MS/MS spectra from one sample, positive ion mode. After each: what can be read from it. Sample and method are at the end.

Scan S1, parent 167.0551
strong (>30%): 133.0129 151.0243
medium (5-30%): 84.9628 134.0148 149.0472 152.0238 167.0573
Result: Ion formula probably C5H11O6+. This spectrum alone may not be enough to confirm it. Estimated probability 0.62. Elutes at 0.4 min.
Possible structures for C5H10O6 [M+H]+ (probability): Xylonic acid, O=C(O)C(O)C(O)C(O)CO (19%); Xylan,Birch, OC1OC(O)C(O)C(O)C1O (3%); something else (78%)
Peak assignments: 151.0243 C4H7O6+; 133.0129 C4H5O5+

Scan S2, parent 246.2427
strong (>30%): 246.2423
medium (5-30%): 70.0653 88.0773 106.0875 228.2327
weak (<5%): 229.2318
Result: Ion formula C14H32NO2+; adduct and structure open. A better scan would help confirm this. Estimated probability 0.98. Elutes at 5.0 min.
Peak assignments: 246.2423 precursor; 228.2327 C14H30NO+

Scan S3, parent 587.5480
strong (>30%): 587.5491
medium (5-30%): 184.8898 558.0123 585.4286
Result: Ion formula C36H72N2NaO2+; adduct and structure open. This ion alone may not settle the call. Elutes at 10.2 min.

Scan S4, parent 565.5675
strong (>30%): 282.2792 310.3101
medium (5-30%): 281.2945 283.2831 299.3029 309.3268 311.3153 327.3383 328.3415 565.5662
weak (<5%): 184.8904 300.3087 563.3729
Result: [M+H]+ of C36H72N2O2; a weak lead is N-[2-(hexadecanoylamino)ethyl]octadecanamide, CCCCCCCCCCCCCCCCCC(=O)NCCNC(=O)CCCCCCCCCCCCCCC or something close to it. Class: Fatty Acyls. Estimated probability 0.54. Elutes at 10.2 min.
Possible structures for C36H72N2O2 [M+H]+ (probability): N-[2-(hexadecanoylamino)ethyl]octadecanamide, CCCCCCCCCCCCCCCCCC(=O)NCCNC(=O)CCCCCCCCCCCCCCC (54%); something else (46%)
Peak assignments: 565.5662 precursor; 327.3383 C20H43N2O+; 310.3101 C20H40NO+; 309.3268 C20H41N2+; 282.2792 C18H36NO+; 281.2945 C18H37N2+

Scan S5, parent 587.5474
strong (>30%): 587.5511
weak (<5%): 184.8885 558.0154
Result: Ion formula C36H72N2NaO2+; adduct and structure open. This ion alone may not settle the call. Elutes at 10.3 min.

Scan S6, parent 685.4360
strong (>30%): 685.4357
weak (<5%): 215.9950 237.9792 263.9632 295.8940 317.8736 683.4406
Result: Ion formula C42H63NaO4P+; adduct and structure open. This ion alone may not settle the call. Elutes at 11.8 min.

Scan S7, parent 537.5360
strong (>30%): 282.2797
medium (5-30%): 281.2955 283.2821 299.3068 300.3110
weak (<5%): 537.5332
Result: [M+H]+ of C34H68N2O2; a weak lead is N-[2-(hexadecanoylamino)ethyl]hexadecanamide, CCCCCCCCCCCCCCCC(=O)NCCNC(=O)CCCCCCCCCCCCCCC or something close to it. Estimated probability 0.68. Elutes at 12.0 min.
Possible structures for C34H68N2O2 [M+H]+ (probability): N-[2-(hexadecanoylamino)ethyl]hexadecanamide, CCCCCCCCCCCCCCCC(=O)NCCNC(=O)CCCCCCCCCCCCCCC (68%); something else (32%)
Peak assignments: 537.5332 precursor; 299.3068 C18H39N2O+; 282.2797 C18H36NO+; 281.2955 C18H37N2+

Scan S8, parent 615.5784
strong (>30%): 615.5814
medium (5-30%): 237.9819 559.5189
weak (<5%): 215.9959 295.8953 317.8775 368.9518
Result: Likely inorganic or metal-containing ion. Estimated probability 0.80. Elutes at 12.3 min.

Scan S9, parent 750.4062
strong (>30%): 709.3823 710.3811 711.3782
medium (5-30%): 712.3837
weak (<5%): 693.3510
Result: Formula candidates: C37H61NNaO13+, score 0.09. Elutes at 13.0 min.

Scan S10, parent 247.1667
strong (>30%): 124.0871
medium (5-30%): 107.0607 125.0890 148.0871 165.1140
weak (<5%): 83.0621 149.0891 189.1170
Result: Ion formula probably C12H19N6+. Estimated probability 0.74. Elutes at 13.2 min.
Peak assignments: 165.1140 C8H13N4+; 148.0871 C8H10N3+; 124.0871 C6H10N3+; 107.0607 C6H7N2+

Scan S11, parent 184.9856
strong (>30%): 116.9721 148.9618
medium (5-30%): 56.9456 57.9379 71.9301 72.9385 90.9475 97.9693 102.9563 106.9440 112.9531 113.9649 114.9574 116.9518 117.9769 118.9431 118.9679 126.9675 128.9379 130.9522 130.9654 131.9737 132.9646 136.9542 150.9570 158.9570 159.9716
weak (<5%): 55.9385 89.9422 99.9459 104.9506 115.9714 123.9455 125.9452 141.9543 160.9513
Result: Likely inorganic or metal-containing ion. Estimated probability 0.80. Elutes at 13.3 min.

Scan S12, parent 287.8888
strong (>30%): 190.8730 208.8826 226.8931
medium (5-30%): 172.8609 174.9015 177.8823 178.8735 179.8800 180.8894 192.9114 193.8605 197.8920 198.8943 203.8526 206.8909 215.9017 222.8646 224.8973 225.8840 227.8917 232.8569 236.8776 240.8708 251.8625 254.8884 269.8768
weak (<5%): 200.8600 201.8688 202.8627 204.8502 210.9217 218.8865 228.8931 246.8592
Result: Likely inorganic or metal-containing ion. Estimated probability 0.80. Elutes at 13.3 min.

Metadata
Mass spectrometer: maXis
Method: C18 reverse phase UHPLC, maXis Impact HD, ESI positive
Run type: blank
Title: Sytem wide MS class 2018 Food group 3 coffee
